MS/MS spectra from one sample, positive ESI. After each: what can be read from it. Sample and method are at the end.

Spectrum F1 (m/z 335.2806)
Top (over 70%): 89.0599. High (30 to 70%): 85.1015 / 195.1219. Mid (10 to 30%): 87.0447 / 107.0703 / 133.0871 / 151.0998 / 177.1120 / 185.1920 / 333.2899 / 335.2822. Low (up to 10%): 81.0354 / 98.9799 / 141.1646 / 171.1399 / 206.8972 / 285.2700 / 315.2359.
Ion C18H39O5+, likely [M+H]+ of C18H38O5; structure open. A better scan would help confirm this. Confidence 0.80. Elutes at 4.2 min.
Structure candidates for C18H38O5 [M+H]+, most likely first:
  2-[2-[2-(2-decoxyethoxy)ethoxy]ethoxy]ethanol, CCCCCCCCCCOCCOCCOCCOCCO: 31%
  2-[2-[2-[2-(3-methylnonoxy)ethoxy]ethoxy]ethoxy]ethanol, CCCCCCC(C)CCOCCOCCOCCOCCO: 4%
  2-[2-[2-[2-(2-methylnonoxy)ethoxy]ethoxy]ethoxy]ethanol, CCCCCCCC(C)COCCOCCOCCOCCO: 4%
  something else: 61%
Annotated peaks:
  335.2822 precursor
  141.1646 C10H21+
  107.0703 C4H11O3+
  87.0447 C4H7O2+
  85.1015 C6H13+

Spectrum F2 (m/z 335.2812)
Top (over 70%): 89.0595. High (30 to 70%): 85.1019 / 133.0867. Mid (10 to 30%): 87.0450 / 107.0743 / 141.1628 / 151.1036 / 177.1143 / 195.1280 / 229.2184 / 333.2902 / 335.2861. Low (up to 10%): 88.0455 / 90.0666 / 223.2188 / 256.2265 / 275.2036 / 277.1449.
Ion C18H39O5+, likely [M+H]+ of C18H38O5; structure open. Class: Organooxygen compounds. Confidence 0.79. Elutes at 4.2 min.
Structure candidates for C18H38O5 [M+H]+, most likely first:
  2-[2-[2-(2-decoxyethoxy)ethoxy]ethoxy]ethanol, CCCCCCCCCCOCCOCCOCCOCCO: 38%
  2-[2-[2-[2-(6-methylnonoxy)ethoxy]ethoxy]ethoxy]ethanol, CCCC(C)CCCCCOCCOCCOCCOCCO: 5%
  2-[2-[2-[2-(3-methylnonoxy)ethoxy]ethoxy]ethoxy]ethanol, CCCCCCC(C)CCOCCOCCOCCOCCO: 5%
  2-[2-[2-[2-(4-methylnonoxy)ethoxy]ethoxy]ethoxy]ethanol, CCCCCC(C)CCCOCCOCCOCCOCCO: 4%
  2-[2-[2-[2-(5-methylnonoxy)ethoxy]ethoxy]ethoxy]ethanol, CCCCC(C)CCCCOCCOCCOCCOCCO: 3%
  something else: 45%
Annotated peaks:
  229.2184 C14H29O2+
  87.0450 C4H7O2+
  85.1019 C6H13+

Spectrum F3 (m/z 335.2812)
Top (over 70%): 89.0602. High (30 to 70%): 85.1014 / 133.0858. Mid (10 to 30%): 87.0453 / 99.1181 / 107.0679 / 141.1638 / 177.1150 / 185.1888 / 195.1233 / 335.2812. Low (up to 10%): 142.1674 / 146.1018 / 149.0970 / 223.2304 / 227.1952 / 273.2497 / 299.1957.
Ion C18H39O5+, likely [M+H]+ of C18H38O5; structure open. Class: Organooxygen compounds. Confidence 0.81. Elutes at 4.2 min.
Structure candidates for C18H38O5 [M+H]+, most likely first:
  2-[2-[2-(2-decoxyethoxy)ethoxy]ethoxy]ethanol, CCCCCCCCCCOCCOCCOCCOCCO: 38%
  2-[2-[2-[2-(3-methylnonoxy)ethoxy]ethoxy]ethoxy]ethanol, CCCCCCC(C)CCOCCOCCOCCOCCO: 5%
  2-[2-[2-[2-(2-methylnonoxy)ethoxy]ethoxy]ethoxy]ethanol, CCCCCCCC(C)COCCOCCOCCOCCO: 5%
  2-[2-[2-[2-(6-methylnonoxy)ethoxy]ethoxy]ethoxy]ethanol, CCCC(C)CCCCCOCCOCCOCCOCCO: 4%
  2-[2-[2-[2-(4-methylnonoxy)ethoxy]ethoxy]ethoxy]ethanol, CCCCCC(C)CCCOCCOCCOCCOCCO: 3%
  something else: 45%
Annotated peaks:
  335.2812 precursor
  195.1233 C8H19O5+
  149.0970 C10H13O+
  141.1638 C10H21+
  99.1181 C7H15+
  87.0453 C4H7O2+
  85.1014 C6H13+

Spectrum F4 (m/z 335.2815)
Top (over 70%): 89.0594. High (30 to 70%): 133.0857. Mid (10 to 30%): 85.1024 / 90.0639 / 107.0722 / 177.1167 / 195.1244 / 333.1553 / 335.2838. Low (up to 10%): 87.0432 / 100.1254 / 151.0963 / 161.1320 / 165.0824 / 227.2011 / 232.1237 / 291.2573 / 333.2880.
Ion C18H39O5+, likely [M+H]+ of C18H38O5; structure open. A better scan would help confirm this. Confidence 0.75. Elutes at 4.2 min.
Structure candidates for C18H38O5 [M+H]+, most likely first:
  2-[2-[2-(2-decoxyethoxy)ethoxy]ethoxy]ethanol, CCCCCCCCCCOCCOCCOCCOCCO: 28%
  2-[2-[2-[2-(3-methylnonoxy)ethoxy]ethoxy]ethoxy]ethanol, CCCCCCC(C)CCOCCOCCOCCOCCO: 3%
  2-[2-[2-[2-(2-methylnonoxy)ethoxy]ethoxy]ethoxy]ethanol, CCCCCCCC(C)COCCOCCOCCOCCO: 3%
  2-[2-[2-[2-(6-methylnonoxy)ethoxy]ethoxy]ethoxy]ethanol, CCCC(C)CCCCCOCCOCCOCCOCCO: 3%
  something else: 63%
Annotated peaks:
  335.2838 precursor
  195.1244 C8H19O5+
  161.1320 C12H17+
  151.0963 C6H15O4+
  87.0432 C4H7O2+
  85.1024 C6H13+

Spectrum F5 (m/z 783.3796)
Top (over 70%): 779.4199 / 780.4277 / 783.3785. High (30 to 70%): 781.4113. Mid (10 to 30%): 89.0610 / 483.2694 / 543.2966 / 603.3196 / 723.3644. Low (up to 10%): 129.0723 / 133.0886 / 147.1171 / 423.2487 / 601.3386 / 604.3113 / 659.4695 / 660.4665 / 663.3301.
Neutral losses: C6H12O6 to 603.3196. Fragments with one fitting formula: 147.1171 C11H15+, 89.0610 C4H9O2+. Elutes at 4.3 min.

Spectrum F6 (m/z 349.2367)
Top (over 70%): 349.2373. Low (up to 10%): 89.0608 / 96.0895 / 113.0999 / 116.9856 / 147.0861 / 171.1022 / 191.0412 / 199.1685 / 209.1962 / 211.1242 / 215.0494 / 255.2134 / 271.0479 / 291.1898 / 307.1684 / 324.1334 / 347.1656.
Ion formula C19H34NaO4+; adduct and structure open. This ion alone may not settle the call. Elutes at 4.3 min.

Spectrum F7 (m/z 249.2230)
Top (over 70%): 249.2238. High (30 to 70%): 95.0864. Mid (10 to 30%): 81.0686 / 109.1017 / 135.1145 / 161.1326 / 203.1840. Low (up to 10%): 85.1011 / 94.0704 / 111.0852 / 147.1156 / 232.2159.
Best ion formula, uncertain: C17H29O+. Confidence 0.78. Elutes at 4.3 min.
Structure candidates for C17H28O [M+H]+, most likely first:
  CC1CC(C2CC3CCC2(C)C3(C)C)CCC1=O: 20%
  sterol, OC1CCC2C(CCC3C4CCCC4CCC23)C1: 8%
  CC1CC2CCC1(CC1CCCCC1=O)C2(C)C: 7%
  something else: 65%
Annotated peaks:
  249.2238 precursor
  161.1326 C12H17+ (loss of C5H12O)
  109.1017 C8H13+
  95.0864 C7H11+
  85.1011 C6H13+

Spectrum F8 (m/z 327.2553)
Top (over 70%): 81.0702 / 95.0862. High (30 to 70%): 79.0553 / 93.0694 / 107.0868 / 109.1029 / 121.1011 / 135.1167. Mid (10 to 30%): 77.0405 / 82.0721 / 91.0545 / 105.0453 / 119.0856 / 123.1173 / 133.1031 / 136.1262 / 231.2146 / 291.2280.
Ion C19H35O4+, likely [M+H]+ of C19H34O4; structure open. Class: Fatty Acyls. Confidence 0.80. Elutes at 4.3 min.
Structure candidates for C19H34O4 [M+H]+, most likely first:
  Avocadyne Acetate, C#CCCCCCCCCCCCC(O)CC(O)COC(C)=O: 30%
  1,2-dihydroxyheptadec-16-yn-4-yl acetate, C#CCCCCCCCCCCCC(CC(O)CO)OC(C)=O: 5%
  something else: 65%
Annotated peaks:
  135.1167 C10H15+
  123.1173 C9H15+
  121.1011 C9H13+
  119.0856 C9H11+
  107.0868 C8H11+
  95.0862 C7H11+
  93.0694 C7H9+
  91.0545 C7H7+
  81.0702 C6H9+
  79.0553 C6H7+

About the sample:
Organism: Homo sapiens
Acquired on: maXis
Extract: 90% ethanol-water
Material: feces (swab extract)
Data set: AMG Veg 500 09222016
Tags: fecal, American Gut, plant eaters
MassIVE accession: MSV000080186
